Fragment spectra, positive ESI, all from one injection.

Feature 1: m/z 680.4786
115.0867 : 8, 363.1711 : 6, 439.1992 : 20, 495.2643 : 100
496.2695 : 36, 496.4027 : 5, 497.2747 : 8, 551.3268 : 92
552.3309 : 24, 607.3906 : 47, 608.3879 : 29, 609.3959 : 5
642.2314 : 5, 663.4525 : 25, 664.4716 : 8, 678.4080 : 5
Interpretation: Tentative composition C42H67NO4P+. Class: Organic phosphoric acids and derivatives. Retention time: 11.1 min.

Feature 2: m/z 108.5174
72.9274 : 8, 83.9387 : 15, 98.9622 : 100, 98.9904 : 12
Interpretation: Likely inorganic or metal-containing ion. This scan alone may not settle the call. Retention time: 12.2 min.

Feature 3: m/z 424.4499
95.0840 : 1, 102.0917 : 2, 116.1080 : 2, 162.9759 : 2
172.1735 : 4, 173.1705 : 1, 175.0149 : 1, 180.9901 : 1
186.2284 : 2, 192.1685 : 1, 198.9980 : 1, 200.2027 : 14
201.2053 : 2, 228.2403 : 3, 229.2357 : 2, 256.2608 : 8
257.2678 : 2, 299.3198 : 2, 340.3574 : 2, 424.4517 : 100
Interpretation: Likely formula C28H57NO ([M+H]+, ion C28H58NO+). Retention time: 10.8 min.

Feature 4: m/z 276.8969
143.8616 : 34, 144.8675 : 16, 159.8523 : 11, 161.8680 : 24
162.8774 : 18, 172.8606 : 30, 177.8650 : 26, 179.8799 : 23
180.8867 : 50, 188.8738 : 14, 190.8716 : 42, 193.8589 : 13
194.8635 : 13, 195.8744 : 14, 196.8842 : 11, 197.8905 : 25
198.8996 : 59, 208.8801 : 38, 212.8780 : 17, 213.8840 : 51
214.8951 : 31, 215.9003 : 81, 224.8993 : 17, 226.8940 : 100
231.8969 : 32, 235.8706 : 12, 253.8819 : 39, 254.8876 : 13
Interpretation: Likely inorganic or metal-containing ion. Retention time: 12.4 min.

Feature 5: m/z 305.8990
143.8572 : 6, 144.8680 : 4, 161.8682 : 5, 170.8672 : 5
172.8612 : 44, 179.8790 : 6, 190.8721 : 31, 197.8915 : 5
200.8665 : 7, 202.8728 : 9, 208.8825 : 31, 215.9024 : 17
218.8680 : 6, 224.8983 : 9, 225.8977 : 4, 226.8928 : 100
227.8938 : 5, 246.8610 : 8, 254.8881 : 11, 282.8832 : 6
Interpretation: Likely inorganic or metal-containing ion. Retention time: 12.4 min.

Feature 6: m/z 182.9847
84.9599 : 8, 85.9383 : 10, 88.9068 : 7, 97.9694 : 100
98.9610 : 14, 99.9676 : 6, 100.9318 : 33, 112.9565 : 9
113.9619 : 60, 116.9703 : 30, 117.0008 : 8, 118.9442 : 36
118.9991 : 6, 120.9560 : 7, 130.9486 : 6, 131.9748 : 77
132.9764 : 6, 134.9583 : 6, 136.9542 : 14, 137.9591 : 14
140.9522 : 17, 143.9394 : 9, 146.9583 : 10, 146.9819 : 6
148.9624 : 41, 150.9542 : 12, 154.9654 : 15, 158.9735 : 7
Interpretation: Likely inorganic or metal-containing ion. Retention time: 12.5 min.

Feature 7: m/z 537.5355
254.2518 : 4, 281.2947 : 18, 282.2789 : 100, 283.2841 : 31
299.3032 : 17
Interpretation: [M+H]+ of C34H68N2O2; a weak lead is N-[2-(hexadecanoylamino)ethyl]hexadecanamide, CCCCCCCCCCCCCCCC(=O)NCCNC(=O)CCCCCCCCCCCCCCC or something close to it. This scan alone may not settle the call. Retention time: 11.3 min.
Candidates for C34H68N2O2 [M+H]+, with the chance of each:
- 0.70 N-[2-(hexadecanoylamino)ethyl]hexadecanamide, CCCCCCCCCCCCCCCC(=O)NCCNC(=O)CCCCCCCCCCCCCCC
- 0.30 other

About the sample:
Species: Homo sapiens
Instrument: maXis
Clinical group: healthy
Material: breast milk
Extract: methanol-water (4:1)
Method: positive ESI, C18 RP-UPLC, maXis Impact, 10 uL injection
